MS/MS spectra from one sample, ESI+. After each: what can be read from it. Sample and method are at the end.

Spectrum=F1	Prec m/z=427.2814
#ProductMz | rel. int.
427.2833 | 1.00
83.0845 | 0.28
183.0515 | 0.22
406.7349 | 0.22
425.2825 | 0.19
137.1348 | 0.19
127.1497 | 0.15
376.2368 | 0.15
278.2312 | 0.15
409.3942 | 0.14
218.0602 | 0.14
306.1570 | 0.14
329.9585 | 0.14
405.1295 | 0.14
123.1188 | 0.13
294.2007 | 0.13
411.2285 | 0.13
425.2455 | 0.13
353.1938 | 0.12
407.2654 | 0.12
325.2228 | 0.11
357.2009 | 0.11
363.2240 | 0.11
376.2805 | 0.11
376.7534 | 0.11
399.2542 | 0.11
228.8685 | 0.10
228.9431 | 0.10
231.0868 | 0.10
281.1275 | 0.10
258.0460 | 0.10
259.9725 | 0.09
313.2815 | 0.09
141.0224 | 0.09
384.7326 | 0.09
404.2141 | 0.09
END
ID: Ion formula probably C25H40NaO4+. Another ion of the same compound would help confirm this. Some main peaks are unassigned, so the spectrum may be mixed. It comes off at 543 s.

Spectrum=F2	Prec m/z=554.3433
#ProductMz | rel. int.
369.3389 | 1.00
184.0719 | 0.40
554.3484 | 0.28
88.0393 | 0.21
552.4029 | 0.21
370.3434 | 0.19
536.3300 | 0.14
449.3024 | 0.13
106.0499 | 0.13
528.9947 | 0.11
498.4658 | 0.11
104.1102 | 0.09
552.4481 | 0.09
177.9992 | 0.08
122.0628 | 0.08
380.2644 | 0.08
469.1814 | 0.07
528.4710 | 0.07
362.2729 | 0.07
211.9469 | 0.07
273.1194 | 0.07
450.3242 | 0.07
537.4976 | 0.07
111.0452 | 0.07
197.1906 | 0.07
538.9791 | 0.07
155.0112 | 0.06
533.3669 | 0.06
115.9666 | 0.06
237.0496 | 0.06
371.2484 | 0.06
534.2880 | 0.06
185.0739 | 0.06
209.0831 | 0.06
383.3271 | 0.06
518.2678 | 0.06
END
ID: Probably LPS 20:0, C26H52NO9P, as [M+H]+. Estimated probability 0.74. It comes off at 547 s.
Peak assignments: 554.3484 C26H53NO9P+ precursor; 450.3242 C26H44NO5+; 449.3024 C23H46O6P+; 369.3389 C23H45O3+; 197.1906 C13H25O+; 155.0112 C3H8O5P+; 111.0452 C6H7O2+; 106.0499 C3H8NO3+; 88.0393 C3H6NO2+

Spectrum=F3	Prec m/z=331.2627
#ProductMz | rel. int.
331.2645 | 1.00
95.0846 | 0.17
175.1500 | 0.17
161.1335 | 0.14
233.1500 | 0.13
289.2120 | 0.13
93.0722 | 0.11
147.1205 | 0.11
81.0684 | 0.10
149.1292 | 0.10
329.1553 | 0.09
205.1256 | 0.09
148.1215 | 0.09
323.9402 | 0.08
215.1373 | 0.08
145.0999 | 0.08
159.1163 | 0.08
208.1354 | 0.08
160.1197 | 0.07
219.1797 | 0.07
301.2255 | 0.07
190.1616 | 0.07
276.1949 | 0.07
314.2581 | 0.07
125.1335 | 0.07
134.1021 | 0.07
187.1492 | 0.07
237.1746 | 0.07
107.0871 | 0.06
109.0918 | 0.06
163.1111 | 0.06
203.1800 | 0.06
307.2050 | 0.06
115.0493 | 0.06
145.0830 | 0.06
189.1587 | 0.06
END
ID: The ion is C22H35O2+. It comes off at 577 s.

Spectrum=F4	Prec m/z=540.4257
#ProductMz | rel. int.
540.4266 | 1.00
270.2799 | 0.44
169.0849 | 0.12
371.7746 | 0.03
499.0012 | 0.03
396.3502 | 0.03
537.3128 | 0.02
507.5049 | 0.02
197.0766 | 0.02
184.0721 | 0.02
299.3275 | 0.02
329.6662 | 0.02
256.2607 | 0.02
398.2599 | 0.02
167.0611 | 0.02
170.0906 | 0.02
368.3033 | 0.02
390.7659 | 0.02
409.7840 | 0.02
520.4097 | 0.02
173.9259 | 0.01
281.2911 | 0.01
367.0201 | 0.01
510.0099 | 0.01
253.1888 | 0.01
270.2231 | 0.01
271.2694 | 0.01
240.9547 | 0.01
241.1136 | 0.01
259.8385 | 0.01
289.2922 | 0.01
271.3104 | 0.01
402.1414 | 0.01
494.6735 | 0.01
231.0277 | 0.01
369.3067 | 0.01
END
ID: Ion formula probably C31H58NO6+. Estimated probability 0.53. It comes off at 542 s.
Peak assignments: 540.4266 C31H58NO6+ precursor; 396.3502 C24H46NO3+; 270.2799 C17H36NO+

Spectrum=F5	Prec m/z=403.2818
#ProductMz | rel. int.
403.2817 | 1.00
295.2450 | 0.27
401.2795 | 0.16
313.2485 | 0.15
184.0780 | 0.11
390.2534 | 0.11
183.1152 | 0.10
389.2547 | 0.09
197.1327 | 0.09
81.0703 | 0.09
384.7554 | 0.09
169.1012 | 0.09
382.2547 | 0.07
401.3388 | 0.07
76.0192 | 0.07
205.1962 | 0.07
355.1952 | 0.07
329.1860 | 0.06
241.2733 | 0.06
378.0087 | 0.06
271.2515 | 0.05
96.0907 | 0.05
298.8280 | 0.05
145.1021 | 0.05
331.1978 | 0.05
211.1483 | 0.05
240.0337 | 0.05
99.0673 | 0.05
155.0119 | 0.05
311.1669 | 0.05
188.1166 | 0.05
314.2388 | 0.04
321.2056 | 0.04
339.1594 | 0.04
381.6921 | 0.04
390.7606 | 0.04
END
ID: By mass alone: 169.1012 C13H13+, 145.1021 C11H13+, 81.0703 C6H9+. It comes off at 556 s.

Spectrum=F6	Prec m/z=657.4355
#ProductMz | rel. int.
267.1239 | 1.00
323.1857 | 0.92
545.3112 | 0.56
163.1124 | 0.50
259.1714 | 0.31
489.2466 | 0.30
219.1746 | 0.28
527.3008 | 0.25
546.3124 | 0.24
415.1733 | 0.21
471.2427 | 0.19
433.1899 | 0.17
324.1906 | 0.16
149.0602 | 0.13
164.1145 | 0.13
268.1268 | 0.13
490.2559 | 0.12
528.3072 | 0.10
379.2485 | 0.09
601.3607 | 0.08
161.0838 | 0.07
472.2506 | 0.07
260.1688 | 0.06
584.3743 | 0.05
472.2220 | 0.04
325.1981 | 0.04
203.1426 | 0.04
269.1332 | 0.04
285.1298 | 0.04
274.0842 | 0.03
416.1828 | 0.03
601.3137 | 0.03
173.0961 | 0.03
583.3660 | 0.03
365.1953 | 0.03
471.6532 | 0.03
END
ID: Tentatively CC(C)(C)c1cc(CCC(=O)OCC(CO)(CO)COC(=O)CCc2cc(C(C)(C)C)c(O)c(C(C)(C)C)c2)cc(C(C)(C)C)c1O or a related isomer (C39H60O8, [M+H]+). Class: Benzene and substituted derivatives. Estimated probability 0.51. It comes off at 583 s.
Chance of each structure for C39H60O8 [M+H]+: CC(C)(C)c1cc(CCC(=O)OCC(CO)(CO)COC(=O)CCc2cc(C(C)(C)C)c(O)c(C(C)(C)C)c2)cc(C(C)(C)C)c1O, p=0.36; CC(C)(C)c1cc(CCC(=O)OCC(C)(COC(=O)CCc2cc(C(C)(C)C)c(O)c(C(C)(C)C)c2)C(O)O)cc(C(C)(C)C)c1O, p=0.07; none of these, p=0.57
Peak assignments: 545.3112 C31H45O8+; 527.3008 C31H43O7+; 490.2559 C27H38O8+•; 489.2466 C27H37O8+; 415.1733 C23H27O7+; 379.2485 C22H35O5+; 323.1857 C18H27O5+; 267.1239 C14H19O5+; 259.1714 C17H23O2+; 219.1746 C15H23O+; 163.1124 C11H15O+; 149.0602 C9H9O2+

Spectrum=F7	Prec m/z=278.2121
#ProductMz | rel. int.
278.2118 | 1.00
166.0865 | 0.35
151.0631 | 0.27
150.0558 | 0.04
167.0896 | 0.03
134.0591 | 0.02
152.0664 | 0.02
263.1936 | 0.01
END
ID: [M+H]+ of C17H27NO2; best candidate, uncertain: 2-Ethylhexyl 4-(dimethylamino)benzoate, CCCCC(CC)COC(=O)c1ccc(N(C)C)cc1. Class: Benzene and substituted derivatives. Estimated probability 0.54. It comes off at 556 s.
Chance of each structure for C17H27NO2 [M+H]+: 2-Ethylhexyl 4-(dimethylamino)benzoate, CCCCC(CC)COC(=O)c1ccc(N(C)C)cc1, p=0.54; none of these, p=0.46
Peak assignments: 278.2118 C17H28NO2+ precursor; 166.0865 C9H12NO2+; 151.0631 C8H9NO2+•; 150.0558 C8H8NO2+

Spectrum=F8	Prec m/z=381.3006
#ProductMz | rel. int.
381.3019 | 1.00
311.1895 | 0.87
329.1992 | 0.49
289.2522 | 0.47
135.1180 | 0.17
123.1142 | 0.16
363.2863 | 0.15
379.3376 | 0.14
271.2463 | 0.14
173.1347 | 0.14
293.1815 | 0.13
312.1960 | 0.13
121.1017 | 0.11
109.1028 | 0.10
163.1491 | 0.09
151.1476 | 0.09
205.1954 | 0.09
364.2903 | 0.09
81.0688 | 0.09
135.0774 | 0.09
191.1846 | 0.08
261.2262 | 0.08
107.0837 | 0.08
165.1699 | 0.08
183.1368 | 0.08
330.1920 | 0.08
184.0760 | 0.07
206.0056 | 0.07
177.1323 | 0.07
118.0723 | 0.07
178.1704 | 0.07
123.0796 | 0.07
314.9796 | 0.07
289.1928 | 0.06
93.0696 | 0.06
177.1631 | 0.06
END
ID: Ion formula probably C23H41O4+. A better scan would help confirm this. Some main peaks are unassigned, so the spectrum may be mixed. It comes off at 554 s.

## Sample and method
Organism or sample type: Mus musculus
Instrument: Bruker impact HD (Q-TOF)
Preparation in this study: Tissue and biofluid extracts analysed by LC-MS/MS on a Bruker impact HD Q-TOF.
Sample: treatment: poly(I:C) (maternal immune stimulation); time: embryonic day 17.5; material: fetal intestine
Study: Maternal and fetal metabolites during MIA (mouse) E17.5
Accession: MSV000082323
